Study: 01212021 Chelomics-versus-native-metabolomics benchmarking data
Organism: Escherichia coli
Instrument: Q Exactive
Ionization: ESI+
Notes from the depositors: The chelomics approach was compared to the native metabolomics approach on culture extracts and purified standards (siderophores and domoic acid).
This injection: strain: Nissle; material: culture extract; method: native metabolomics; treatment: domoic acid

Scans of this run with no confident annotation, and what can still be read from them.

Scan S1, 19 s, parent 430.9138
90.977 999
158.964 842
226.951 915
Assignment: Probably not a sample metabolite as such: salt cluster ion, C6H6O12Na7+.

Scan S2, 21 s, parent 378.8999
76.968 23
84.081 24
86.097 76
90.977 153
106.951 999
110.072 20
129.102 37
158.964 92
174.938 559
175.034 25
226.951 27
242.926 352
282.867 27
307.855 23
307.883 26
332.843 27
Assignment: Reads as inorganic or metal-containing ion.

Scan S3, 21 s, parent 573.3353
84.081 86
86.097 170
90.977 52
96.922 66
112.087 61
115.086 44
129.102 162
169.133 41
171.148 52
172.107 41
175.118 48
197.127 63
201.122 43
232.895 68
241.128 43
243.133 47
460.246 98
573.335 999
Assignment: By mass alone: 115.086 C5H11N2O+, 112.087 C5H10N3+, 86.097 C5H12N+, 84.081 C5H10N+. Possible markers: 86.097 (leucine or isoleucine immonium), 84.081 (lysine or pipecolate immonium).

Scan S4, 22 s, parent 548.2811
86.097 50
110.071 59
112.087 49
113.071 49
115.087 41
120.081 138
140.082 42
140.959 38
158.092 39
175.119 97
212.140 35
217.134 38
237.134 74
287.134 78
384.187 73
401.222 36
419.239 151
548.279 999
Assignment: Losses from the precursor: C5H7NO3 to 419.239. By mass alone: 158.092 C6H12N3O2+, 120.081 C8H10N+, 115.087 C5H11N2O+, 113.071 C5H9N2O+, 112.087 C5H10N3+, 110.071 C5H8N3+, 86.097 C5H12N+. Possible markers: 120.081 (phenylalanine immonium), 110.071 (histidine immonium).

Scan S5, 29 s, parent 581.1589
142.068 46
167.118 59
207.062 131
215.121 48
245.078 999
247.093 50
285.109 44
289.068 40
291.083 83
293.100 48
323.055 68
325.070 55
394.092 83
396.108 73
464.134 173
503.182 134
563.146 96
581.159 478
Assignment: Formula candidates: C29H29N2O9S+ (100% of fragment height).

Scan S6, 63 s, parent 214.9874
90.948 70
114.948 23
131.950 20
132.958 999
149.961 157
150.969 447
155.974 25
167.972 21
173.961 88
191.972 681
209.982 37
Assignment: Reads as inorganic or metal-containing ion.

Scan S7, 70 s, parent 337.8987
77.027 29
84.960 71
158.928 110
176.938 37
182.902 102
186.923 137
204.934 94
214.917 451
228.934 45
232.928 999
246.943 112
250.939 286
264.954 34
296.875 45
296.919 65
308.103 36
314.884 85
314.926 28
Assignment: Reads as inorganic or metal-containing ion.

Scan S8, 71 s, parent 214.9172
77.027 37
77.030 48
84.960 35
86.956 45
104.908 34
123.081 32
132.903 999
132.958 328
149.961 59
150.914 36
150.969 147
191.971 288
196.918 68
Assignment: Reads as inorganic or metal-containing ion.

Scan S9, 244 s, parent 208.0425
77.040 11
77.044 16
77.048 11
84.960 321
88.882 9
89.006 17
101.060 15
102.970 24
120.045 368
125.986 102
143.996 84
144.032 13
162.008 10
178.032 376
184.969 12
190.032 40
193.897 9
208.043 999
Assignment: C10H10NO2S+; most likely C10H9NO2S as [M+H]+. No structure assigned.
Possible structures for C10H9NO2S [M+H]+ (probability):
  2-(2-hydroxyphenyl)-4,5-dihydro-1,3-thiazole-4-carbaldehyde, O=CC1CSC(c2ccccc2O)=N1 (10%)
  2-[5-(hydroxymethyl)-1,3-thiazol-2-yl]phenol, OCc1cnc(-c2ccccc2O)s1 (7%)
  something else (83%)
Peak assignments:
  m/z 89.006 C3H5OS+ (C7H5NO lost)
  m/z 120.045 C7H6NO+ (C3H4OS lost)
  m/z 178.032 C9H8NOS+ (CH2O lost)
  m/z 190.032 C10H8NOS+ (H2O lost)
  m/z 208.043 C10H10NO2S+ (precursor)

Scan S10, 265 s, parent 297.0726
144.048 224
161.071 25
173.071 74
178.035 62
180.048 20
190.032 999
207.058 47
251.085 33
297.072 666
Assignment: Likely OCC1CSC(C2CSC(c3ccccc3O)=N2)N1 (C13H16N2O2S2, [M+H]+).
Possible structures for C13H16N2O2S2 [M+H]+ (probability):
  OCC1CSC(C2CSC(c3ccccc3O)=N2)N1 (78%)
  something else (22%)
Peak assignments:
  m/z 144.048 C6H10NOS+ (C7H7NOS lost)
  m/z 173.071 C10H9N2O+ (C3H8OS2 lost)
  m/z 178.035 C6H12NOS2+ (C7H5NO lost)
  m/z 190.032 C10H8NOS+ (C3H9NOS lost)
  m/z 207.058 C10H11N2OS+ (C3H6OS lost)
  m/z 297.072 C13H17N2O2S2+ (precursor)

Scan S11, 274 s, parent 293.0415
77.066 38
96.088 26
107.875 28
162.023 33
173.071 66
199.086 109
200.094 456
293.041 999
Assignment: Formula candidates: C13H13N2O2S2+ (64% of fragment height). The first would be C13H12N2O2S2 as [M+H]+. Under C13H13N2O2S2+: fragment formulas: 199.086 C12H11N2O+, 173.071 C10H9N2O+.

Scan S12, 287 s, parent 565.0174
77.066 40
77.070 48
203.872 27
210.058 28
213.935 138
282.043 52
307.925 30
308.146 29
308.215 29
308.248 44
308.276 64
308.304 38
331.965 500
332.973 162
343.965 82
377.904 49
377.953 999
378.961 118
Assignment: Reads as inorganic or metal-containing ion.

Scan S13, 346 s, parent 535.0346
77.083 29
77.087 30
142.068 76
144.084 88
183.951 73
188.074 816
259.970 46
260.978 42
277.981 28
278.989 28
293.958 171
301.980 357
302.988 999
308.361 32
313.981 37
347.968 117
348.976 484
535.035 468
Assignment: Formula candidates: C14H19N2O18S+ (86% of fragment height).

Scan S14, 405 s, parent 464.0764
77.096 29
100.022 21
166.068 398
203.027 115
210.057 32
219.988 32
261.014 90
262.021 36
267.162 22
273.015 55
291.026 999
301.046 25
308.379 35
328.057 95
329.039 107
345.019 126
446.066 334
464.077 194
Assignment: C20H22N3O4S3+; most likely C20H21N3O4S3 as [M+H]+. No structure assigned.
Possible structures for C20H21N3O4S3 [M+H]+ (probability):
  CC(C1=NC(C)(C(=O)O)CS1)C(O)C1CSC(c2csc(-c3ccccc3O)n2)=N1 (in silico) (15%)
  something else (85%)
Peak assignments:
  m/z 166.068 C9H12NS+
  m/z 203.027 C10H7N2OS+
  m/z 261.014 C12H9N2OS2+
  m/z 273.015 C13H9N2OS2+ (C7H13NO3S lost)
  m/z 291.026 C13H11N2O2S2+ (C7H11NO2S lost)
  m/z 328.057 C16H14N3OS2+ (C4H8O3S lost)
  m/z 345.019 C16H13N2OS3+ (C4H9NO3 lost)
  m/z 446.066 C20H20N3O3S3+ (H2O lost)
  m/z 464.077 C20H22N3O4S3+ (precursor)

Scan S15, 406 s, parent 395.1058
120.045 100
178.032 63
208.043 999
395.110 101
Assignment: Formula candidates: C21H19N2O4S+ (94% of fragment height).

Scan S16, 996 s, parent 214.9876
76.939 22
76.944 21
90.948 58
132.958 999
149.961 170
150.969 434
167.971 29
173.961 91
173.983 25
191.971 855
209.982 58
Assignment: Reads as inorganic or metal-containing ion.
